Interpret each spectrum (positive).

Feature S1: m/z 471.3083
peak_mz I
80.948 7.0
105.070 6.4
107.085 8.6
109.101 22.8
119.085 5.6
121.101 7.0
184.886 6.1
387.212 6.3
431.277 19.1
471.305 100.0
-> Fragments with one fitting formula: 121.101 C9H13+, 119.085 C9H11+, 109.101 C8H13+, 107.085 C8H11+, 105.070 C8H9+. tR 5.0 min.

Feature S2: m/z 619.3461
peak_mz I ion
148.073 20.8 C7H11NNaO+
184.073 2.7
202.084 79.4 C10H13NNaO2+
203.087 4.5
315.167 100.0
316.171 10.1
327.168 21.8
619.349 3.0 precursor
-> [M+Na]+ of C33H48N4O6, probably Stercobilinogen, CCC1C(=O)NC(Cc2[nH]c(Cc3[nH]c(CC4NC(=O)C(C)C4CC)c(C)c3CCC(=O)O)c(CCC(=O)O)c2C)C1C. Estimated probability 0.77. tR 5.2 min.
Possible structures for C33H48N4O6 [M+Na]+ (probability): Stercobilinogen, CCC1C(=O)NC(Cc2[nH]c(Cc3[nH]c(CC4NC(=O)C(C)C4CC)c(C)c3CCC(=O)O)c(CCC(=O)O)c2C)C1C 77% | something else 23%

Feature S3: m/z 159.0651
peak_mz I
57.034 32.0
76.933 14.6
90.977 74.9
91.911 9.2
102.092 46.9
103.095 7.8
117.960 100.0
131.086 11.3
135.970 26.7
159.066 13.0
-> Reads as inorganic or metal-containing ion. This scan alone may not settle the call. Estimated probability 0.78. tR 5.6 min.

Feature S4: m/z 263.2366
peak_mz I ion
67.055 33.1 C5H7+ loss of C13H24O
81.070 64.6 C6H9+ loss of C12H22O
95.086 73.5 C7H11+ loss of C11H20O
107.086 20.7 C8H11+ loss of C10H20O
109.101 48.5 C8H13+ loss of C10H18O
121.101 29.3 C9H13+ loss of C9H18O
123.117 24.2 C9H15+ loss of C9H16O
133.101 23.5 C10H13+ loss of C8H18O
245.226 70.3 C18H29+ loss of H2O
263.237 100.0 precursor
-> Composition C18H31O+; not identified further. Class: Fatty Acyls. Estimated probability 1.00. tR 5.4 min.

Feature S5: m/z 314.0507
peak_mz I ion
111.002 5.1
147.082 4.8
151.912 4.5
185.096 8.6
187.112 6.1
193.032 10.1 C10H9O2S+ loss of C3H7NO2S
241.035 6.1 C11H13O2S2+ loss of C2H3NO2
268.046 9.4 C12H14NO2S2+ loss of CH2O2
281.072 8.0 C13H15NO4S+•
314.051 100.0 precursor
-> Tentative composition C13H16NO4S2+. Estimated probability 0.62. tR 5.1 min.
Possible structures for C13H15NO4S2 [M+H]+ (probability): Rentiapril, O=C(O)C1CSC(c2ccccc2O)N1C(=O)CCS 46% | something else 54%

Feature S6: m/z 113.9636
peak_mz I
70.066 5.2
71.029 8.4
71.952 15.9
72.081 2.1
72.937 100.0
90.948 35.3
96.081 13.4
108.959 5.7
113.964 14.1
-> Reads as iron adduct ion (FeC2H4NO+). Estimated probability 0.97. tR 5.0 min.

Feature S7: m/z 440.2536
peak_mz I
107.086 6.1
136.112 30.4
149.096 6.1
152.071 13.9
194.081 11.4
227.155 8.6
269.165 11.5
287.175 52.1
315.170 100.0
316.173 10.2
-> Candidate ion formulas, none certain: C25H34N3O4+, score 0.65. If right, neutral C25H33N3O4, [M+H]+. If C25H34N3O4+: peaks explained: 315.170 C18H23N2O3+, 287.175 C17H23N2O2+, 269.165 C17H21N2O+, 227.155 C15H19N2+, 194.081 C10H12NO3+, 152.071 C8H10NO2+, 149.096 C10H13O+, 136.112 C9H14N+, 107.086 C8H11+. tR 5.1 min.

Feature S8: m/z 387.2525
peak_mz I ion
81.070 11.5 C6H9+
95.086 11.3 C7H11+
121.101 24.0 C9H13+
145.101 21.3 C11H13+
147.116 18.5 C11H15+
149.096 100.0 C10H13O+
351.233 20.6 C24H31O2+ loss of 2 H2O
369.242 16.1 C24H33O3+ loss of H2O
369.280 30.8
387.253 20.1 precursor
-> Composition C24H35O4+; not identified further. This scan alone may not settle the call. Estimated probability 0.93. tR 5.3 min.

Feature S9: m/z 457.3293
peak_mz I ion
93.070 13.6 C7H9+
107.086 12.5 C8H11+
109.102 31.3 C8H13+
145.101 13.8 C11H13+
149.097 36.1 C10H13O+
159.118 11.1 C12H15+
165.092 9.1
415.283 9.8 C26H39O4+ loss of C3H6
439.323 11.2
457.333 100.0 precursor
-> Tentative composition C29H45O4+. This scan alone may not settle the call. Estimated probability 0.79. tR 5.4 min.
Possible structures for C29H44O4 [M+H]+ (probability): CC(C)=CCCC1=C2C(CC3(C)C2CC(O)C2C4(C)CCC(O)C(C)C4CCC23C)OC1=O 22% | CC1(C)CC2C3=CCC4C5(C)CCC(O)C(C)(C=O)C5CCC4(C)C3(C)CC(=O)C2CC1O 3% | something else 75%

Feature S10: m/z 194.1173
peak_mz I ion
58.066 20.8 C3H8N+ loss of C8H8O2
71.952 17.8
107.049 1.8
111.968 4.4
112.979 8.5
130.989 9.1
135.044 59.7 C8H7O2+ loss of C3H9N
135.117 3.0 C10H15+ loss of CHNO2
147.117 3.3
194.118 100.0 precursor
-> Likely formula C11H16NO2 ([M]+, ion C11H16NO2+). Estimated probability 0.80. tR 5.2 min.
Possible structures for C11H16NO2 [M]+ (probability): (4-carboxyphenyl)methyl-trimethylazanium, C[N+](C)(C)Cc1ccc(C(=O)O)cc1 48% | (3-carboxyphenyl)methyl-trimethylazanium, C[N+](C)(C)Cc1cccc(C(=O)O)c1 3% | something else 49%

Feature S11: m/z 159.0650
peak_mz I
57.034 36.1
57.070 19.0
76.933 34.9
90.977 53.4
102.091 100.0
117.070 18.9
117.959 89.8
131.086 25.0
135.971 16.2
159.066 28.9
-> Tentative composition C7H11O4+. The call may need more than this one scan. tR 5.0 min.

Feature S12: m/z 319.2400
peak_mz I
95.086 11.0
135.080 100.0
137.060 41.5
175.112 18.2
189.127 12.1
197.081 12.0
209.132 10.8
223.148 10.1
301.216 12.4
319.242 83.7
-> Fragments with one fitting formula: 135.080 C9H11O+, 95.086 C7H11+. tR 5.2 min.

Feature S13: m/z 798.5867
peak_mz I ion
145.101 11.2 C11H13+
215.180 6.1 C16H23+
309.257 61.4 C23H33+
337.252 19.0 C24H33O+
355.263 53.8 C24H35O2+
356.266 6.6
373.274 79.8 C24H37O3+
374.277 11.6
391.285 100.0 C24H39O4+
392.288 12.0
-> [2M+NH4]+ of C24H38O4; probably 12-Ketolithocholic acid, CC(CCC(=O)O)C1CCC2C3CCC4CC(O)CCC4(C)C3CC(=O)C12C or a near isomer. Class: Steroids and steroid derivatives. This ion alone may not settle the call. Estimated probability 0.76. tR 5.4 min.

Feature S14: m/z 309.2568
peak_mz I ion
95.086 8.8 C7H11+
107.085 10.5 C8H11+
145.101 16.7 C11H13+ loss of C12H20
147.117 12.1 C11H15+ loss of C12H18
149.132 11.4 C11H17+ loss of C12H16
161.133 13.1 C12H17+ loss of C11H16
199.149 14.2 C15H19+ loss of C8H14
201.164 9.5 C15H21+ loss of C8H12
213.164 13.4 C16H21+ loss of C7H12
309.257 100.0 precursor
-> Tentative composition C23H33+. This scan alone may not settle the call. Estimated probability 0.74. tR 5.2 min.

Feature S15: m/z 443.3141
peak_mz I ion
81.070 12.3 C6H9+
95.086 24.0 C7H11+
107.086 10.9 C8H11+
109.102 20.6 C8H13+
123.118 9.1 C9H15+
147.117 10.5 C11H15+
149.096 100.0 C10H13O+
159.118 11.0 C12H15+
253.196 9.3 C19H25+ loss of C9H18O4
425.309 18.8
-> Tentative composition C28H43O4+. Estimated probability 0.50. tR 5.2 min.

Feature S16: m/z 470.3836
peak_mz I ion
81.070 81.1 C6H9+
87.108 46.7
95.086 80.0 C7H11+
109.101 63.4 C8H13+
123.116 54.4 C9H15+
211.046 48.4
357.204 48.8
381.315 81.4 C27H41O+ loss of H11NO4
399.325 100.0 C27H43O2+ loss of H9NO3
429.265 85.2
-> Tentative composition C27H52NO5+. Estimated probability 0.74. tR 5.1 min.

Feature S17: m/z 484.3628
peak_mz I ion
145.101 7.8 C11H13+
147.116 9.4 C11H15+
159.117 9.2 C12H15+
161.133 7.1 C12H17+
213.163 5.8 C16H21+
241.195 6.3 C18H25+
393.263 7.5
413.304 100.0 C27H41O3+ loss of H9NO3
414.311 11.5
431.314 33.8 C27H43O4+ loss of 2 H2O + NH3
-> Likely formula C27H46O6 ([M+NH4]+, ion C27H50NO6+). Estimated probability 0.93. tR 5.2 min.
Possible structures for C27H46O6 [M+NH4]+ (probability): CC(CCC(O)C(C)C(=O)O)C1CCC2C3C(O)CC4CC(O)CCC4(C)C3CC(O)C12C 17% | CC(CCCC(C)(O)C(=O)O)C1CCC2C3C(O)CC4CC(O)CCC4(C)C3CC(O)C12C 9% | CC(CCCC(C)C1CCC2C3C(O)CC4CC(O)C(O)CC4(C)C3CC(O)C12C)C(=O)O 5% | CC(CC(O)CC(C)C1CCC2C3C(O)CC4CC(O)CCC4(C)C3CC(O)C12C)C(=O)O 4% | CC(CCC(O)C(C)C(=O)O)C1C(O)CC2C3C(O)CC4CC(O)CCC4(C)C3CCC21C 3% | something else 62%

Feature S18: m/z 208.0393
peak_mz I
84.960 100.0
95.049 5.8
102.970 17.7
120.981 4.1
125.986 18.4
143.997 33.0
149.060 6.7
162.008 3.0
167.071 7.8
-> Reads as inorganic or metal-containing ion. Estimated probability 0.80. tR 5.6 min.

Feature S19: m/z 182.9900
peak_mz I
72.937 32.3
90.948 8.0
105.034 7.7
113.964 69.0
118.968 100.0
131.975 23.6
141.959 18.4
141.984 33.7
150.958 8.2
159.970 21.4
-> Reads as inorganic or metal-containing ion. Estimated probability 0.80. tR 5.5 min.

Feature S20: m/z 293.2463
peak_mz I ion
67.055 69.1 C5H7+
81.070 100.0 C6H9+
93.070 16.3 C7H9+
95.086 82.7 C7H11+ loss of C12H22O2
109.064 12.4 C7H9O+ loss of C12H24O
109.101 35.4 C8H13+ loss of C11H20O2
133.102 13.0 C10H13+ loss of C9H20O2
135.117 14.2 C10H15+ loss of C9H18O2
151.112 31.3 C10H15O+ loss of C9H18O
168.103 15.4
-> Tentatively the lipid FA 18:3 methyl ester (C19H32O2, [M+H]+). Estimated probability 0.56. tR 5.5 min.

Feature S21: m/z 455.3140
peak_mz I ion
95.086 6.4 C7H11+
109.101 4.8 C8H13+
121.101 5.1 C9H13+
149.096 4.7 C10H13O+
295.102 5.1
318.939 4.7
413.266 63.6 C24H38NaO4+ loss of C3H6
414.268 41.4
415.271 5.2
455.313 100.0 precursor
-> Tentative composition C27H44NaO4+. This scan alone may not settle the call. Estimated probability 0.88. tR 5.5 min.
Possible structures for C27H44O4 [M+Na]+ (probability): Calcitetrol, C=C1C(=CC=C2CCCC3(C)C2CCC3C(C)CCC(O)C(C)(C)O)CC(O)CC1O 21% | something else 79%

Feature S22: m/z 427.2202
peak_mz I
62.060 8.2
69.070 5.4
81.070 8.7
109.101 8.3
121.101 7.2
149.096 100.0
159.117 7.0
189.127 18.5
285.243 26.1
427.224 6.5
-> Fragments with one fitting formula: 159.117 C12H15+, 149.096 C10H13O+, 121.101 C9H13+, 109.101 C8H13+, 81.070 C6H9+, 69.070 C5H9+, 62.060 C2H8NO+. tR 5.5 min.

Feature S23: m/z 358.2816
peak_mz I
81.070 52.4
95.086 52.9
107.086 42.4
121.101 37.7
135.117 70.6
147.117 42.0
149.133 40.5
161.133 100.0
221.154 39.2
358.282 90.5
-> Fragments with one fitting formula: 161.133 C12H17+, 149.133 C11H17+, 147.117 C11H15+, 135.117 C10H15+, 121.101 C9H13+, 107.086 C8H11+, 95.086 C7H11+, 81.070 C6H9+. tR 5.1 min.

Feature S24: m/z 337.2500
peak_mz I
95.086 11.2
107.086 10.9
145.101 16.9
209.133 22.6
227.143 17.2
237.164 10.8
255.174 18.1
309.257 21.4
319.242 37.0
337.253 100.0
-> Fragments with one fitting formula: 145.101 C11H13+, 107.086 C8H11+, 95.086 C7H11+. tR 5.4 min.

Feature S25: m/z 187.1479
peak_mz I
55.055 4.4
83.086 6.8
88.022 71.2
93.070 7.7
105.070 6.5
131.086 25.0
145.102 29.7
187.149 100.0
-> Composition C14H19+; not identified further. May be an in-source fragment. tR 5.3 min.

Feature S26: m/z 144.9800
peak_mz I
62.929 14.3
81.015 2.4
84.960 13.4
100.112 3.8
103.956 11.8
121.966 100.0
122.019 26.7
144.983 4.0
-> Reads as inorganic or metal-containing ion. Estimated probability 0.80. tR 5.6 min.

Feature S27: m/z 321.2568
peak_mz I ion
81.070 6.4 C6H9+
95.086 5.4 C7H11+
105.070 6.4 C8H9+
145.101 5.9 C11H13+ loss of C13H20
159.117 11.6 C12H15+ loss of C12H18
173.132 6.2 C13H17+ loss of C11H16
211.148 10.9 C16H19+ loss of C8H14
225.164 5.4 C17H21+ loss of C7H12
265.195 8.4 C20H25+ loss of C4H8
321.258 100.0 precursor
-> Tentative composition C24H33+. This scan alone may not settle the call. Estimated probability 0.85. tR 5.1 min.
Possible structures for C24H36O2 [M+H-2H2O]+ (probability): CC12CCC(O)CC1=CC(O)C1C2CCC2(C)C(C3=CCCC3)CCC12 26% | CC#CC(C)(O)C1CCC2C3CC=C4CC(O)CCC4(C)C3CCC21C 5% | CC12CCC(C3=CCCC3)CC1=CC(O)C1C2CCC2(C)C(O)CCC12 5% | C=CCC1(O)CC2C3CC=C4CC(O)CCC4(C)C3CCC2(C)C1=CC 3% | something else 61%

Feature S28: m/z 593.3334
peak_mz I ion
124.076 6.5 C7H10NO+
136.112 32.7 C9H14N+
168.066 6.8 C8H10NO3+
180.102 100.0 C10H14NO2+
181.106 3.3
259.180 21.8 C16H23N2O+
299.175 20.0 C18H23N2O2+
300.183 6.7
303.171 7.2 C17H23N2O3+
347.161 27.3 C18H23N2O5+
-> Tentatively Urobilinogen, CCC1=C(C)C(Cc2[nH]c(Cc3[nH]c(CC4NC(=O)C(C)=C4CC)c(C)c3CCC(=O)O)c(CCC(=O)O)c2C)NC1=O (C33H44N4O6, [M+H]+). Estimated probability 0.61. tR 5.0 min.
Possible structures for C33H44N4O6 [M+H]+ (probability): Urobilinogen, CCC1=C(C)C(Cc2[nH]c(Cc3[nH]c(CC4NC(=O)C(C)=C4CC)c(C)c3CCC(=O)O)c(CCC(=O)O)c2C)NC1=O 61% | CCC1=C(C)C(Cc2[nH]c(Cc3[nH]c(CC4NC(=O)C(CC)=C4C)c(C)c3CCC(=O)O)c(CCC(=O)O)c2C)NC1=O 8% | something else 31%

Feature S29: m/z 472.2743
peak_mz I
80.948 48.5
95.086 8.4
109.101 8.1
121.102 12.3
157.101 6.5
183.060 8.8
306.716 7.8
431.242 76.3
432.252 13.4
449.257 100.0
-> Fragments with one fitting formula: 157.101 C12H13+, 121.102 C9H13+, 109.101 C8H13+, 95.086 C7H11+. tR 5.2 min.

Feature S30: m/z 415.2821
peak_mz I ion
81.070 13.7 C6H9+
95.086 6.3 C7H11+
107.086 6.8 C8H11+
109.102 14.4 C8H13+
119.086 6.3 C9H11+
159.118 7.3 C12H15+
379.260 7.3
397.270 37.6
397.318 8.0
415.280 100.0 precursor
-> Likely formula C24H40O4 ([M+Na]+, ion C24H40NaO4+). Estimated probability 0.89. tR 5.3 min.
Possible structures for C24H40O4 [M+Na]+ (probability): 3-keto Petromyzonol, CC(CCCO)C1CCC2C3C(O)CC4CC(=O)CCC4(C)C3CC(O)C12C 6% | Deoxycholic acid, CC(CCC(=O)O)C1CCC2C3CCC4CC(O)CCC4(C)C3CC(O)C12C 5% | CC(CCC(=O)O)C1CCC2C3CCC4CC(O)CCC4(C)C3C(O)CC12C 3% | something else 86%

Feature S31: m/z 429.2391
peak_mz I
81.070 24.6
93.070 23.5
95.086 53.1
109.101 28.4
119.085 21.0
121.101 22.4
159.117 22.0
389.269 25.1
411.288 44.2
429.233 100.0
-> Fragments with one fitting formula: 159.117 C12H15+, 121.101 C9H13+, 119.085 C9H11+, 109.101 C8H13+, 95.086 C7H11+, 93.070 C7H9+, 81.070 C6H9+. tR 5.2 min.

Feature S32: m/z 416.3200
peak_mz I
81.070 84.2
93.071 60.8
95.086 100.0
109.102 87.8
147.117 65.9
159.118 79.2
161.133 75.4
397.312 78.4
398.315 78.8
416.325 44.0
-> Fragments with one fitting formula: 161.133 C12H17+, 147.117 C11H15+, 109.102 C8H13+, 95.086 C7H11+, 93.071 C7H9+, 81.070 C6H9+. Candidate ion formulas, none certain: C23H46NO3S+, score 0.18. tR 5.4 min.

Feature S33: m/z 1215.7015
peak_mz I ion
91.911 10.9
148.073 15.2 C7H11NNaO+
202.084 86.2
315.167 100.0
316.173 4.5
327.166 20.3
480.727 3.8
619.348 11.8
637.044 3.9
1200.024 3.9
-> Tentative composition C66H96N8NaO12+. Estimated probability 0.88. tR 5.2 min.
Possible structures for C33H48N4O6 [2M+Na]+ (probability): Stercobilinogen, CCC1C(=O)NC(Cc2[nH]c(Cc3[nH]c(CC4NC(=O)C(C)C4CC)c(C)c3CCC(=O)O)c(CCC(=O)O)c2C)C1C 30% | something else 70%

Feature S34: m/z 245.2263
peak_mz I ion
81.070 27.8 C6H9+ loss of C12H20
93.070 20.0 C7H9+ loss of C11H20
119.085 27.1 C9H11+ loss of C9H18
145.101 23.0 C11H13+ loss of C7H16
147.117 22.7 C11H15+ loss of C7H14
157.101 27.4
161.133 22.1 C12H17+ loss of C6H12
185.133 21.3
199.148 100.0
245.226 87.6 precursor
-> Tentative composition C18H29+. Estimated probability 0.76. tR 5.4 min.
Possible structures for C18H30O [M+H-H2O]+ (probability): octadeca-7,9,12,15-tetraen-6-ol, CCC=CCC=CCC=CC=CC(O)CCCCC 7% | octadeca-3,6,10,12-tetraen-9-ol, CCC=CCC=CCC(O)C=CC=CCCCCC 4% | octadeca-4,6,9,12-tetraen-3-ol, CCCCCC=CCC=CCC=CC=CC(O)CC 3% | something else 86%

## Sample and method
Organism or sample type: Rattus norvegicus
Mass spectrometer: Q Exactive
Preparation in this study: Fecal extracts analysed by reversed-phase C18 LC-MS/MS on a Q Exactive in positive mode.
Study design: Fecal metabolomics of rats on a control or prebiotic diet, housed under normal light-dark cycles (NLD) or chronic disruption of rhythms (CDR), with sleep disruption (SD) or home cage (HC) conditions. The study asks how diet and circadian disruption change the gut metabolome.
Material: feces
Setting: normal light-dark cycle
Treatment: prebiotic diet
Data set: ONR Primary - Rat - fecal
MassIVE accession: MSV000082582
